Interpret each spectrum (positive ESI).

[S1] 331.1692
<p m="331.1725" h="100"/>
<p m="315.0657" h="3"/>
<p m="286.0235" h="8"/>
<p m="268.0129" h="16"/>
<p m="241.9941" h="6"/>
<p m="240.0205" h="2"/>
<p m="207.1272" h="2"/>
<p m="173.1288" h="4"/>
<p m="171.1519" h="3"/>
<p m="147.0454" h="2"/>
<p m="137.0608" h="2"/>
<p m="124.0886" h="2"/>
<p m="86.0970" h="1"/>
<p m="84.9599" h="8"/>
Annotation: Fragments with one fitting formula: 137.0608 C8H9O2+, 86.0970 C5H12N+. It comes off at 2.0 min.

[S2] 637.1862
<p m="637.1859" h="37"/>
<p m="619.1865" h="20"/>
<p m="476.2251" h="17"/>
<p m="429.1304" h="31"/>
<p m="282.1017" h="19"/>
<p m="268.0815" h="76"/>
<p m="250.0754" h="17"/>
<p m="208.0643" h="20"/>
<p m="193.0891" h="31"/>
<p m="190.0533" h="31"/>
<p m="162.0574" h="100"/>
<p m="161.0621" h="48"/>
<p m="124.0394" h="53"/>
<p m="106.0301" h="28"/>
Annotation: No confident match or formula. It comes off at 2.1 min.

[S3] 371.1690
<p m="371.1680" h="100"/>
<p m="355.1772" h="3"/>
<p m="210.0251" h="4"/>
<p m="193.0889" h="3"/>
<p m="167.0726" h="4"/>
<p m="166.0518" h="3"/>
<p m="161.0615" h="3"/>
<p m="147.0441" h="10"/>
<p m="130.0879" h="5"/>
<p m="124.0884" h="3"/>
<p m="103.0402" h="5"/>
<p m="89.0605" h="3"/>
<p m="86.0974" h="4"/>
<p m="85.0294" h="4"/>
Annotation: Fragments with one fitting formula: 89.0605 C4H9O2+, 86.0974 C5H12N+, 85.0294 C4H5O2+. Possible markers: 89.0605 (polyethylene glycol unit), 86.0974 (leucine or isoleucine immonium). It comes off at 2.1 min.

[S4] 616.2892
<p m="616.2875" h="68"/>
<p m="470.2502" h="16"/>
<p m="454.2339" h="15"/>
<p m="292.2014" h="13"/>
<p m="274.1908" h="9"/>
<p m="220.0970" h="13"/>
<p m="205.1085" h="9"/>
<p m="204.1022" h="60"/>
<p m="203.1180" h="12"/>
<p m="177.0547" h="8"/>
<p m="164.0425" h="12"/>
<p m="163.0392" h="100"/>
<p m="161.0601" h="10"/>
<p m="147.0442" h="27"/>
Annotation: C31H42N3O10+; most likely C31H41N3O10 as [M+H]+. No structure assigned. It comes off at 2.1 min.
Assigned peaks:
147.0442: C9H7O2+
161.0601: C10H9O2+
163.0392: C9H7O3+
177.0547: C10H9O3+
203.1180: C12H15N2O+
204.1022: C12H14NO2+
220.0970: C12H14NO3+
274.1908: C16H24N3O+
292.2014: C16H26N3O2+
454.2339: C25H32N3O5+
470.2502: C22H36N3O8+
616.2875: C31H42N3O10+ (precursor)

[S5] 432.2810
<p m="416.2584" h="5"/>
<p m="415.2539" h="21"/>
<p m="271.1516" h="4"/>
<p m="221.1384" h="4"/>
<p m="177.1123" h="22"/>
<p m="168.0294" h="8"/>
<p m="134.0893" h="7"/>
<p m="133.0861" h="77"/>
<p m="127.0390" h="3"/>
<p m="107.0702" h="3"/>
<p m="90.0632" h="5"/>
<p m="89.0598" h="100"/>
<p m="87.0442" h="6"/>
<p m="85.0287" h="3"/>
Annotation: [M+NH4]+ of C18H38O10, probably Nonaethylene glycol, OCCOCCOCCOCCOCCOCCOCCOCCOCCO. Likely class: Organooxygen compounds. It comes off at 2.1 min.
Assigned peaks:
87.0442: C4H7O2+
89.0598: C4H9O2+ (*CCOCCO)
133.0861: C6H13O3+ (*CCOCCOCCO)
168.0294: C7H6NO4+
177.1123: C8H17O4+ (*CCOCCOCCOCCO)
415.2539: C18H39O10+
Structure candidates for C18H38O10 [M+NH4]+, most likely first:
Nonaethylene glycol, OCCOCCOCCOCCOCCOCCOCCOCCOCCO 86%
none of these 14%

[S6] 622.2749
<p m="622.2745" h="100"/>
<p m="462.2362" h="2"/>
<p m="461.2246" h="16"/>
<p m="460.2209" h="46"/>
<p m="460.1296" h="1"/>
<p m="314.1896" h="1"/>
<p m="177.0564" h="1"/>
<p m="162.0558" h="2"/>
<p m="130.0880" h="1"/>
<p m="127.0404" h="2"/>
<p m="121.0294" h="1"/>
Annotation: C31H41N3NaO9+; most likely C31H41N3O9 as [M+Na]+. No structure assigned. It comes off at 2.1 min.
Assigned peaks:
162.0558: C9H8NO2+
460.2209: C25H31N3NaO4+
622.2745: C31H41N3NaO9+ (precursor)
Structure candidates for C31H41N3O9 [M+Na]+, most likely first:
O=C1CC(c2ccc(OC3OC(CO)C(O)C(O)C3O)cc2)NCCCCN(C(=O)C=Cc2ccc(O)cc2)CCCN1 (in silico) 9%
NCCCNCCCC(C(=O)C=Cc1ccc(O)cc1)N(C(=O)C=Cc1ccc(O)cc1)C1OC(CO)C(O)C(O)C1O 9%
O=C(C=Cc1ccc(O)cc1)NCCCCNCCCNC(=O)C=Cc1ccc(OC2OC(CO)C(O)C(O)C2O)cc1 (in silico) 3%
O=C(C=Cc1ccc(OC2OC(CO)C(O)C(O)C2O)cc1)NCCCCNCCCNC(=O)C=Cc1ccc(O)cc1 (in silico) 3%
none of these 76%

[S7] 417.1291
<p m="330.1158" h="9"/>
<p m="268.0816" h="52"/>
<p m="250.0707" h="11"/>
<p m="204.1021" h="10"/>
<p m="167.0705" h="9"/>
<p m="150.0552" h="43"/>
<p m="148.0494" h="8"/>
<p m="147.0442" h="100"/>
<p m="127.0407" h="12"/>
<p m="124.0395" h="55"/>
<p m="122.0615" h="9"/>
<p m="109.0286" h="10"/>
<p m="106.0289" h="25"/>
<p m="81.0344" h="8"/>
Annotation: Fragments with one fitting formula: 81.0344 C5H5O+. It comes off at 2.1 min.

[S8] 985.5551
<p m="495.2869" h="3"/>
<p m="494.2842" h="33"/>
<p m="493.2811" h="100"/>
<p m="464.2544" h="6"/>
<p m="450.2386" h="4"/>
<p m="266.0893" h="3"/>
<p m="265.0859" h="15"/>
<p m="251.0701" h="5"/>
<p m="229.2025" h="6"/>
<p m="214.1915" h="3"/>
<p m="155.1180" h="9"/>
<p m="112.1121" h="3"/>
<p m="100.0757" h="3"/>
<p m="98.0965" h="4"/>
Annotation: Best ion formula, uncertain: C56H73N8O8+. It comes off at 2.1 min.
Assigned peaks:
98.0965: C6H12N+
155.1180: C8H15N2O+
229.2025: C11H25N4O+
251.0701: C16H11O3+

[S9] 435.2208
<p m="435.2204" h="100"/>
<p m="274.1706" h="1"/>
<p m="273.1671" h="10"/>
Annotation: C18H36NaO10+; most likely C18H36O10 as [M+Na]+. No structure assigned. It comes off at 2.1 min.
Assigned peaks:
273.1671: C12H26NaO5+
435.2204: C18H36NaO10+ (precursor)

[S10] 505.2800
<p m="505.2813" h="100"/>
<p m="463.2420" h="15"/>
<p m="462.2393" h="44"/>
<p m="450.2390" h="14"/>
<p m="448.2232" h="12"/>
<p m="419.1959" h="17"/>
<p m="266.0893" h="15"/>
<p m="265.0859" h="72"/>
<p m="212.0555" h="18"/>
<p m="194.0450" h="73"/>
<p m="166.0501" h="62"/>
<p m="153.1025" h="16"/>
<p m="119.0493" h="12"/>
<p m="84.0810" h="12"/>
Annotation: Best ion formula, uncertain: C29H37N4O4+. It comes off at 2.1 min.
Assigned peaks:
84.0810: C5H10N+
119.0493: C8H7O+
153.1025: C8H13N2O+
166.0501: C8H8NO3+
194.0450: C9H8NO4+
212.0555: C7H8N4O4+•
265.0859: C17H13O3+
419.1959: C25H27N2O4+
448.2232: C26H30N3O4+
450.2390: C26H32N3O4+
462.2393: C27H32N3O4+
505.2813: C29H37N4O4+ (precursor)

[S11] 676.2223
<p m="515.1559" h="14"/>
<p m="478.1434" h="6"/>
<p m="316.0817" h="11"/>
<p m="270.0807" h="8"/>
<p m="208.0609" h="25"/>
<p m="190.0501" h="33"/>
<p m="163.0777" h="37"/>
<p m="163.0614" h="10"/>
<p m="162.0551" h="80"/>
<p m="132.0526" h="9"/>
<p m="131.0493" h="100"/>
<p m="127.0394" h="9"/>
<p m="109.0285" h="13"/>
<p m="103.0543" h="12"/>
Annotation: Fragments with one fitting formula: 127.0394 C6H7O3+, 103.0543 C8H7+. It comes off at 2.1 min.

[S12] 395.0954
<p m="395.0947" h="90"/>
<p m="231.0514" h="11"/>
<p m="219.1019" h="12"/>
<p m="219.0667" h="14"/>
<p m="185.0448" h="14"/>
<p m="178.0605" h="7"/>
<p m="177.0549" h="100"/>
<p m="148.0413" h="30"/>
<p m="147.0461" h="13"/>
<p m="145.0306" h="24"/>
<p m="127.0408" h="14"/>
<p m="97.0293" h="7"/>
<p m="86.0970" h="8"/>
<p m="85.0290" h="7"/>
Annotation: [M+Na]+ of C16H20O10; probably O=C(OCC(O)COC1OC(C(=O)O)C(O)C(O)C1O)c1ccccc1 or a near isomer. Another ion of the same compound would help confirm this. It comes off at 2.2 min.
Assigned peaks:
85.0290: C4H5O2+
97.0293: C5H5O2+
177.0549: C10H9O3+
185.0448: C8H9O5+
219.0667: C12H11O4+
219.1019: C13H15O3+
231.0514: C9H11O7+
395.0947: C16H20NaO10+ (precursor)

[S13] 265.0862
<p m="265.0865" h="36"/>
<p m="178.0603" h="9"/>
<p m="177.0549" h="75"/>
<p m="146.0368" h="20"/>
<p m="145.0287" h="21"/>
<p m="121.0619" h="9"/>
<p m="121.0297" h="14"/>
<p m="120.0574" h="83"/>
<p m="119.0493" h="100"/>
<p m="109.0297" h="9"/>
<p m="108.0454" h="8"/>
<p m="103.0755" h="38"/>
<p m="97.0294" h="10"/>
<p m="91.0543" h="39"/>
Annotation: Best ion formula, uncertain: C17H13O3+. It comes off at 2.2 min.
Assigned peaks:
91.0543: C7H7+
97.0294: C5H5O2+
119.0493: C8H7O+
120.0574: C8H8O+•
145.0287: C9H5O2+
146.0368: C9H6O2+•
177.0549: C10H9O3+
265.0865: C17H13O3+ (precursor)

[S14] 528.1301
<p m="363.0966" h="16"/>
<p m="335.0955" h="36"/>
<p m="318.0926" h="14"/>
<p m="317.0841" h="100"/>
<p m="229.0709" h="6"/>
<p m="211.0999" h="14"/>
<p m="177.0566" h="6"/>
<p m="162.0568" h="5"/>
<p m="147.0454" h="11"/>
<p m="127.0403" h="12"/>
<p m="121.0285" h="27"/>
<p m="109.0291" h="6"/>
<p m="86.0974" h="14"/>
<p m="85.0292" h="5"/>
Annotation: Fragments with one fitting formula: 109.0291 C6H5O2+, 86.0974 C5H12N+, 85.0292 C4H5O2+. It comes off at 2.2 min.

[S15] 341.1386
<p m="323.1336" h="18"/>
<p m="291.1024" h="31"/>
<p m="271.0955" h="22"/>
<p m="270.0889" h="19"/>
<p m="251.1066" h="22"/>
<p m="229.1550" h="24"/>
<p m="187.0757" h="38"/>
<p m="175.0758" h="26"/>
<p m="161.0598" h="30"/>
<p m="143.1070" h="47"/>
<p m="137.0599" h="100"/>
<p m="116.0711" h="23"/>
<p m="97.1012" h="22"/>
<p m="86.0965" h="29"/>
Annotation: Fragments with one fitting formula: 116.0711 C5H10NO2+, 97.1012 C7H13+, 86.0965 C5H12N+. Possible markers: 86.0965 (leucine or isoleucine immonium). It comes off at 2.2 min.

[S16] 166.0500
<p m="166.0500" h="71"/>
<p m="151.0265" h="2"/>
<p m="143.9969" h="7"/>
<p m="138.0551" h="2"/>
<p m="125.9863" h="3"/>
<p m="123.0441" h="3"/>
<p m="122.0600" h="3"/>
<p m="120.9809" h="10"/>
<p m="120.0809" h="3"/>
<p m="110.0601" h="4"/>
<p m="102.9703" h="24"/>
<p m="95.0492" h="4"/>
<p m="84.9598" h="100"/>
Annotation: Likely calcium adduct ion: CaC2H12N3O3+. It comes off at 2.2 min.

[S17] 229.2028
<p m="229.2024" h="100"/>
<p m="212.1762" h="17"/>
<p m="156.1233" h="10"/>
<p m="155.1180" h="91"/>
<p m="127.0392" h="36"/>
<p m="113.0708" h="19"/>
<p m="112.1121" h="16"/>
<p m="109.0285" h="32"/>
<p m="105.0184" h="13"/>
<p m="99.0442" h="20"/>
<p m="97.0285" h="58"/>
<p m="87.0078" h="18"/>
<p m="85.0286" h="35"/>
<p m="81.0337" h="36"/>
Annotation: Ion formula C11H25N4O+; adduct and structure open. A better scan would help confirm this. It comes off at 2.2 min.

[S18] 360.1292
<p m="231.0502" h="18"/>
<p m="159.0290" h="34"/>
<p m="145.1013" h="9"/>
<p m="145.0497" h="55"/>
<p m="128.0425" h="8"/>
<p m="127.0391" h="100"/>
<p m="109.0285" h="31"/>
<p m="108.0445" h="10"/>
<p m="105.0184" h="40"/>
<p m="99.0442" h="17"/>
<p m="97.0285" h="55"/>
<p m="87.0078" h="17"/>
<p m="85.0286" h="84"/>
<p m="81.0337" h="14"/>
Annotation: [M+NH4]+ of C15H18O9; probably O=C(O)CC(=O)OCC1OC(Oc2ccccc2)C(O)C(O)C1O or a near isomer. It comes off at 2.2 min.
Assigned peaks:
81.0337: C5H5O+
85.0286: C4H5O2+
87.0078: C3H3O3+
97.0285: C5H5O2+
99.0442: C5H7O2+
105.0184: C3H5O4+
109.0285: C6H5O2+
127.0391: C6H7O3+
145.0497: C6H9O4+
145.1013: C11H13+
159.0290: C6H7O5+
231.0502: C9H11O7+
Structure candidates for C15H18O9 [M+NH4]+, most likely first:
O=C(O)CC(=O)OCC1OC(Oc2ccccc2)C(O)C(O)C1O 72%
none of these 28%

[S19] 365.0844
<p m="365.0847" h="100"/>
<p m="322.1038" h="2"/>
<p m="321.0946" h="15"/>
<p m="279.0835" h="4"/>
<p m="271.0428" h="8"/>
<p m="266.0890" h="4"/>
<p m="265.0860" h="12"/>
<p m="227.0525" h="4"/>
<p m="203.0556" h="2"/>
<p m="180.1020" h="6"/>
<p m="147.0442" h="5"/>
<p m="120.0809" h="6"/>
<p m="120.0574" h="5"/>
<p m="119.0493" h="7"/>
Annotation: Mass differences fit CO2 to 321.0946, C3H2O3 to 279.0835. Fragments with one fitting formula: 120.0809 C8H10N+. Possible markers: 120.0809 (phenylalanine immonium). It comes off at 2.2 min.

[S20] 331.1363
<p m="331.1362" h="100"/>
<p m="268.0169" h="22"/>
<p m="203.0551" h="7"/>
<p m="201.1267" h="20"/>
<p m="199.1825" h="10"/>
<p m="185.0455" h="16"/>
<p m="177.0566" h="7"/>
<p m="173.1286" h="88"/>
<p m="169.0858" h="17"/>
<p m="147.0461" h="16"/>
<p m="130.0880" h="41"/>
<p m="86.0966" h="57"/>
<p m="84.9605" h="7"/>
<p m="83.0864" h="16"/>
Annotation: Fragments with one fitting formula: 86.0966 C5H12N+, 83.0864 C6H11+. Possible markers: 86.0966 (leucine or isoleucine immonium). It comes off at 2.2 min.

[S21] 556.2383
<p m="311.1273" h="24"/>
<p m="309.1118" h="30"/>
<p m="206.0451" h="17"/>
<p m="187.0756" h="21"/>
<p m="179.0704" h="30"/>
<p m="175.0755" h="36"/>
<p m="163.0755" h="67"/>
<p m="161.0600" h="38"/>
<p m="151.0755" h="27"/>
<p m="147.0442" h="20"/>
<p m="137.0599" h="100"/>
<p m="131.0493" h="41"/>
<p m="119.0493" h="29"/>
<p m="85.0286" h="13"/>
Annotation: [M+NH4]+ of C26H34O12; a weak lead is COc1cc(C(OC2OC(CO)C(O)C(O)C2O)C(CO)Oc2ccc(C=CCO)cc2OC)ccc1O or something close to it. It comes off at 2.2 min.
Assigned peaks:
85.0286: C4H5O2+
119.0493: C8H7O+
131.0493: C9H7O+
137.0599: C8H9O2+
147.0442: C9H7O2+
151.0755: C9H11O2+
161.0600: C10H9O2+
163.0755: C10H11O2+
175.0755: C11H11O2+
179.0704: C10H11O3+
187.0756: C12H11O2+
206.0451: C10H8NO4+
Structure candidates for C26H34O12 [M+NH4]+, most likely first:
Citrusin A, COc1cc(C=CCO)ccc1OC(CO)C(O)c1ccc(OC2OC(CO)C(O)C(O)C2O)c(OC)c1 30%
COc1ccc(C(OC2OC(CO)C(O)C(O)C2O)C(CO)Oc2ccc(C=CCO)cc2OC)cc1O 13%
COc1cc(C(OC2OC(CO)C(O)C(O)C2O)C(CO)Oc2ccc(C=CCO)cc2OC)ccc1O 11%
COc1cc(C(O)C(CO)Oc2ccc(C=CCOC3OC(CO)C(O)C(O)C3O)cc2OC)ccc1O 7%
COc1cc(C(O)C(COC2OC(CO)C(O)C(O)C2O)Oc2ccc(C=CCO)cc2OC)ccc1O 7%
none of these 32%

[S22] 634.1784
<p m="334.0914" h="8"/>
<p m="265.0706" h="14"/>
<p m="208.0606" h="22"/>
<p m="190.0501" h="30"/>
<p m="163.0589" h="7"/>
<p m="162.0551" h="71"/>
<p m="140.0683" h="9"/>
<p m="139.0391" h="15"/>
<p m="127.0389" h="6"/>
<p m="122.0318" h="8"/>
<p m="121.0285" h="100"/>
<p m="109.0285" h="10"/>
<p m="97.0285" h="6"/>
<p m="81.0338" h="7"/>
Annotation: Best ion formula, uncertain: C29H32NO15+. A better scan would help confirm this. It comes off at 2.2 min.
Assigned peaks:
81.0338: C5H5O+
97.0285: C5H5O2+
109.0285: C6H5O2+
121.0285: C7H5O2+
127.0389: C6H7O3+
139.0391: C7H7O3+
162.0551: C9H8NO2+
190.0501: C10H8NO3+
208.0606: C10H10NO4+
265.0706: C13H13O6+
334.0914: C16H16NO7+

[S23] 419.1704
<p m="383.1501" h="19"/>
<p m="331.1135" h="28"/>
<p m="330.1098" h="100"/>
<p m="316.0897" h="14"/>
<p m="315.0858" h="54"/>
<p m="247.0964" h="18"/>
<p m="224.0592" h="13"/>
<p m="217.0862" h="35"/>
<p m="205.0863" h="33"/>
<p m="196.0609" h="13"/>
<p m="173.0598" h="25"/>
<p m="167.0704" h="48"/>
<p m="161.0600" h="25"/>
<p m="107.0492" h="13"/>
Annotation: [M+H]+ of C22H26O8; probably syringaresinol, COc1cc(C2OCC3C(c4cc(OC)c(O)c(OC)c4)OCC23)cc(OC)c1O or a near isomer. It comes off at 2.3 min.
Assigned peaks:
107.0492: C7H7O+
161.0600: C10H9O2+
167.0704: C9H11O3+
173.0598: C11H9O2+
205.0863: C12H13O3+
217.0862: C13H13O3+
247.0964: C14H15O4+
315.0858: C17H15O6+
330.1098: C18H18O6+•
383.1501: C22H23O6+
Structure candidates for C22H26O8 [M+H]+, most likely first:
syringaresinol, COc1cc(C2OCC3C(c4cc(OC)c(O)c(OC)c4)OCC23)cc(OC)c1O 32%
none of these 68%

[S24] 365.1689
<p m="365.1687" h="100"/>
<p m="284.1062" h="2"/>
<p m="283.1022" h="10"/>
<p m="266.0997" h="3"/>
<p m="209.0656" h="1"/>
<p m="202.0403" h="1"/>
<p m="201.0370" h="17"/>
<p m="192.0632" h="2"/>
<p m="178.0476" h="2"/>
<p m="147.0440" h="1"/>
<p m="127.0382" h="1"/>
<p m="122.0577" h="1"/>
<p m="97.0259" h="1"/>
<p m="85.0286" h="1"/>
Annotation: Best ion formula, uncertain: C18H25N2O6+. A better scan would help confirm this. It comes off at 2.3 min.

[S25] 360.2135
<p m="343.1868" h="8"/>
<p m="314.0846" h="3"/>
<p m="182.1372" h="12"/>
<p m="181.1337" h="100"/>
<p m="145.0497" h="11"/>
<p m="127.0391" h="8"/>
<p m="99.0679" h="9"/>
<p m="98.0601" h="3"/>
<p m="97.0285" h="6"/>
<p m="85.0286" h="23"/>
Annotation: Best ion formula, uncertain: C16H30N3O6+. It comes off at 2.3 min.
Assigned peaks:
85.0286: C4H5O2+
97.0285: C5H5O2+
127.0391: C6H7O3+
145.0497: C6H9O4+
181.1337: C10H17N2O+
343.1868: C16H27N2O6+

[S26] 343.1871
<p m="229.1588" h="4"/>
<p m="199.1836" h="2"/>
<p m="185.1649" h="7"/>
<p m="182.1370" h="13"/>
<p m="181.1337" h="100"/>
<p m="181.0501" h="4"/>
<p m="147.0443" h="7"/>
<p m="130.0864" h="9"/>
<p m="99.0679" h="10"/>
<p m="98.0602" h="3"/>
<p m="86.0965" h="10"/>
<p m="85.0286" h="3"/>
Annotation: Ranked ion formulas (unconfirmed): C16H27N2O6+ (76% of fragment height). Mass differences fit C6H10O5 to 181.1337. Fragments with one fitting formula: 86.0965 C5H12N+. It comes off at 2.3 min.

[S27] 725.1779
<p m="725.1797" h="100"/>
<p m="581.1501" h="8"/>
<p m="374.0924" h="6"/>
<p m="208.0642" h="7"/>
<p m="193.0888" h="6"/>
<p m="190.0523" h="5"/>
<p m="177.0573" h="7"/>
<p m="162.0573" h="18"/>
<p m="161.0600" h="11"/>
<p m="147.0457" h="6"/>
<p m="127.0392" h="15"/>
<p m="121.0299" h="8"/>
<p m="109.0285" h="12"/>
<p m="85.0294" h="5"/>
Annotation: Fragments with one fitting formula: 85.0294 C4H5O2+. It comes off at 2.3 min.

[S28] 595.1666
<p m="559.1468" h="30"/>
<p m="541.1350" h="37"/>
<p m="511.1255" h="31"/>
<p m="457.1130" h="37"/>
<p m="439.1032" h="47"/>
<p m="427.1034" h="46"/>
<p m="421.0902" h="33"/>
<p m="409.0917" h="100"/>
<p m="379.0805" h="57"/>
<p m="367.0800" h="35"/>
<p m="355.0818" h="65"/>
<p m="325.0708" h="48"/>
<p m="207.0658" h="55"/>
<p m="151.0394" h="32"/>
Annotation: Ion formula C27H31O15+; adduct and structure open. It comes off at 2.3 min.
Assigned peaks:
151.0394: C8H7O3+
207.0658: C11H11O4+
325.0708: C18H13O6+
355.0818: C19H15O7+
367.0800: C20H15O7+
427.1034: C22H19O9+
457.1130: C23H21O10+
511.1255: C26H23O11+
541.1350: C27H25O12+
559.1468: C27H27O13+

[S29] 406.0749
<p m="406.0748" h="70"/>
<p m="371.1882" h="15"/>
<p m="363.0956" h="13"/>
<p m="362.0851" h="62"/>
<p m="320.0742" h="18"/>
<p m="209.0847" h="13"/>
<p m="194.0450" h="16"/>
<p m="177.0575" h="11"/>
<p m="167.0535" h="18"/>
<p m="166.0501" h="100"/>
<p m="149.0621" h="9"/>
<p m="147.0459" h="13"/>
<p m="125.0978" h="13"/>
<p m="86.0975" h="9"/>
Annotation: C16H17NNaO10+; most likely C16H17NO10 as [M+Na]+. No structure assigned. Another ion of the same compound would help confirm this. It comes off at 2.3 min.
Assigned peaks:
86.0975: C5H12N+
166.0501: C8H8NO3+
177.0575: C13H7N+•
194.0450: C9H8NO4+
209.0847: C14H11NO+•
320.0742: C13H15NNaO7+
362.0851: C15H17NNaO8+
406.0748: C16H17NNaO10+ (precursor)

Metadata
Organism: Zea mays
Acquired on: Q-Exactive
Preparation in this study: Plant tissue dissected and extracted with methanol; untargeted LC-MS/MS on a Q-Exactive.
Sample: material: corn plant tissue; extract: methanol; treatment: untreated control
Project: Corn-Bacillus Interaction V
Repository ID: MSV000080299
